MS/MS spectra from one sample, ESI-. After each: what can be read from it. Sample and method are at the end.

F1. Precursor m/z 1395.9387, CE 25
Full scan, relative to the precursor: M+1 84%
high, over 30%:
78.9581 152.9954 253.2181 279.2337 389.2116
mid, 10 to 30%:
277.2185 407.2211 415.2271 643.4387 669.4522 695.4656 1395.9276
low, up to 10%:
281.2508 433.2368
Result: Ion formula probably C77H137O17P2-. RT = 942 s.
Peaks: 152.9954 C3H6O5P-; 253.2181 C16H29O2-; 277.2185 C18H29O2-; 279.2337 C18H31O2-; 389.2116 C19H34O6P-; 407.2211 C19H36O7P-; 415.2271 C21H36O6P-; 433.2368 C21H38O7P-; 1395.9276 precursor

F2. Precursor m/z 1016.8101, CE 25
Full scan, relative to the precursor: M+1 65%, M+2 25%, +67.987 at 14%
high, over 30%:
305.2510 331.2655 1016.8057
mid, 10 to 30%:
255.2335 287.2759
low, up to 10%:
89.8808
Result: Ion formula probably C61H111NO8P-. RT = 942 s.
Peaks: 255.2335 C16H31O2-; 287.2759 C21H35-; 331.2655 C22H35O2-; 1016.8057 precursor
Chance of each structure for C61H112NO8P [M-H]-: CCCCCC=CCC=CCC=CCC=CCCCCCC(=O)OC(COC=CCCCCCCCCCCCCCCCC)COP(=O)(O)OCCNC(=O)CCCCCCCCCCCCCCC, p=7%; CCCCCC=CCC=CCC=CCC=CCCCCCC(=O)OC(COC=CCCCCCCCCCCCCCC)COP(=O)(O)OCCNC(=O)CCCCCCCCCCCCCCCCC, p=6%; CCCCCC=CCC=CCC=CCC=CCCCCCC(=O)OC(COC=CCCCCCCCCCCCCCCCCCCCC)COP(=O)(O)OCCNC(=O)CCCCCCCCCCC, p=6%; CCCCCC=CCC=CCC=CCC=CCCCCCC(=O)OC(COC=CCCCCCCCCCCCCCCCCCC)COP(=O)(O)OCCNC(=O)CCCCCCCCCCCCC, p=5%; CCCCCC=CCC=CCC=CCC=CCCCCCC(=O)OC(COC=CCCCCCCCCCCCCCCCCCCCCCC)COP(=O)(O)OCCNC(=O)CCCCCCCCC, p=4%; other, p=72%

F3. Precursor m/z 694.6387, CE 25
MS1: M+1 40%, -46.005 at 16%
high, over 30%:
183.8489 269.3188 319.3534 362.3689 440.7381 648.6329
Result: Ion formula probably C43H84NO5-. Much of the strong signal is not assigned to this ion. RT = 942 s

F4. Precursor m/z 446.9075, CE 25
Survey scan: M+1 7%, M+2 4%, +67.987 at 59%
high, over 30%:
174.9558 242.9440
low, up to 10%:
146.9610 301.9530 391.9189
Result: Likely inorganic or metal-containing ion. This scan alone may not settle the call. RT = 943 s

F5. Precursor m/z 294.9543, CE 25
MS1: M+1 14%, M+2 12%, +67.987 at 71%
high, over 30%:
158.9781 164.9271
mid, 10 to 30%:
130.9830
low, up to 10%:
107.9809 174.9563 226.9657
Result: Likely inorganic or metal-containing ion. RT = 942 s

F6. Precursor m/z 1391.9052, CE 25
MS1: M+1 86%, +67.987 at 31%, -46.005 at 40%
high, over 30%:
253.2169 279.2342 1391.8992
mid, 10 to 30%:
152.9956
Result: Ion formula probably C77H133O17P2-. This scan alone may not settle the call. RT = 943 s

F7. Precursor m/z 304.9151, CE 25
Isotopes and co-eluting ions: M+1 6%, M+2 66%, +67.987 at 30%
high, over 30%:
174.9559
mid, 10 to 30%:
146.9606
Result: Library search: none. Candidate ion formulas, none certain: C5H4Cl2N2O7P- 0.21. RT = 942 s

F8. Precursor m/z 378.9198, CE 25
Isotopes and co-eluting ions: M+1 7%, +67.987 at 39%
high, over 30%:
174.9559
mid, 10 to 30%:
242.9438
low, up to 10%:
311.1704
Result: Likely inorganic or metal-containing ion. RT = 941 s

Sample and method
Organism or sample type: Homo sapiens
Instrument: ABI Sciex 6600 TripleTOF
Study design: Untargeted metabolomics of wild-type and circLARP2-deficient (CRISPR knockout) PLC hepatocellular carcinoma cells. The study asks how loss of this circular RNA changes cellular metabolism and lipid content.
Material: Cultured cells
Genotype: circLARP2 knockout
Strain: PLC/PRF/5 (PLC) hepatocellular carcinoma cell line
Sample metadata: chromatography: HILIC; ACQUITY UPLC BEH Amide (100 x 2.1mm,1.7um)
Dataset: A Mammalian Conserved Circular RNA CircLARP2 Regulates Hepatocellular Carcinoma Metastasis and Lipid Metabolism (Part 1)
